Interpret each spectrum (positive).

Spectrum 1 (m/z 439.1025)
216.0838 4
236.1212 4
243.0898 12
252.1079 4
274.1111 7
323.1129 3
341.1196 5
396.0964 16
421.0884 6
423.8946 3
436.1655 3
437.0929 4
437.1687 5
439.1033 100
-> Likely formula C17H19N4O8P ([M+H]+, ion C17H20N4O8P+). Elutes at 3.4 min.

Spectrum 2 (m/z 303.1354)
160.0983 5 C7H14NO3+
195.0929 51 C13H11N2+
196.0897 4
207.0932 5 C14H11N2+ (C2H8O4 lost)
212.1268 6
221.1098 6
269.1535 5
284.1958 4
285.1245 23 C16H17N2O3+ (H2O lost)
286.1267 5
301.1270 9
301.1736 6
301.1959 4
303.1348 100 precursor
-> Tentative composition C16H19N2O4+. Elutes at 3.4 min.
Chance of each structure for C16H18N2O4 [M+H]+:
- Aspergillspin B, OCC(O)C(O)CC(O)c1nccc2c1[nH]c1ccccc12 12%
- Nc1ccccc1-c1c(CC(O)CO)ccc(C(=O)O)c1N 4%
- none of these 84%

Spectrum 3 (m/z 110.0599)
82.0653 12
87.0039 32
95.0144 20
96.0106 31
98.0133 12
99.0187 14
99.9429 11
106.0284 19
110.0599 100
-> Likely formula C6H7NO ([M+H]+, ion C6H8NO+). Some main peaks are unassigned, so the spectrum may be mixed. Elutes at 3.4 min.

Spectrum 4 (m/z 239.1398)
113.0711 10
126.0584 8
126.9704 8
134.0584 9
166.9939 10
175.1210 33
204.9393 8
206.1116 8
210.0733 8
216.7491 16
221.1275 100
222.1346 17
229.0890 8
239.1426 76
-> Ranked ion formulas (unconfirmed): C12H19N2O3+ (32% of fragment height). Top candidate: [M+H]+ of C12H18N2O3. Under C12H19N2O3+: assigned ions: 221.1275 C12H17N2O2+, 113.0711 C5H9N2O+. Elutes at 3.4 min.

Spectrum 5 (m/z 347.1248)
193.0787 10
194.0826 8 C10H12NO3+
195.0937 9 C13H11N2+
211.0862 9 C13H11N2O+
221.0682 5
239.0862 9
270.1225 5
283.1145 6
301.1146 13
329.1157 24 C17H17N2O5+ (H2O lost)
331.1211 6
336.7000 5
345.1434 6
347.1241 100 precursor
-> Tentatively Nifedipine, COC(=O)C1=C(C)NC(C)=C(C(=O)OC)C1c1ccccc1[N+](=O)[O-] (C17H18N2O6, [M+H]+). Likely class: Pyridines and derivatives. Elutes at 3.4 min.
Chance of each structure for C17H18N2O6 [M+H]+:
- Nifedipine, COC(=O)C1=C(C)NC(C)=C(C(=O)OC)C1c1ccccc1[N+](=O)[O-] 61%
- none of these 39%

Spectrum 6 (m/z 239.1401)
94.0635 4
107.0615 4 C6H7N2+
112.9951 4
126.0524 4
131.0704 4 C6H11O3+
155.0287 4
175.1233 28 C11H15N2+ (CH2O2 + H2O lost)
176.1322 9
190.0617 9
191.0689 5
221.0829 6
221.1291 56 C12H17N2O2+ (H2O lost)
222.1318 13
239.1407 100 precursor
-> Tentative composition C12H19N2O3+. Elutes at 3.4 min.

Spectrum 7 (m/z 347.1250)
168.0822 5 C12H10N+
193.0785 6
195.0923 8 C13H11N2+
210.0820 5
211.0878 11 C13H11N2O+
219.0975 6
236.0920 5 C12H14NO4+
247.0886 7 C16H11N2O+
293.0906 8
301.1198 12 C16H17N2O4+ (CH2O2 lost)
311.1025 12 C17H15N2O4+ (2 H2O lost)
329.1149 40 C17H17N2O5+ (H2O lost)
331.1294 5
347.1246 100 precursor
-> Likely formula C17H18N2O6 ([M+H]+, ion C17H19N2O6+). Elutes at 3.4 min.

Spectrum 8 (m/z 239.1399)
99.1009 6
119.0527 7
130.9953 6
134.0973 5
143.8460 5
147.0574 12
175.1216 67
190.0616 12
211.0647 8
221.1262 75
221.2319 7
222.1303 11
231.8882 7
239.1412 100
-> Ion formula C12H19N2O3+; adduct and structure open. This scan alone may not settle the call. Elutes at 3.4 min.

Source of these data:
Source: Mus musculus
MS platform: maXis
Sample metadata: material: liver; treatment: poly I:C, no Streptococcus
Dataset: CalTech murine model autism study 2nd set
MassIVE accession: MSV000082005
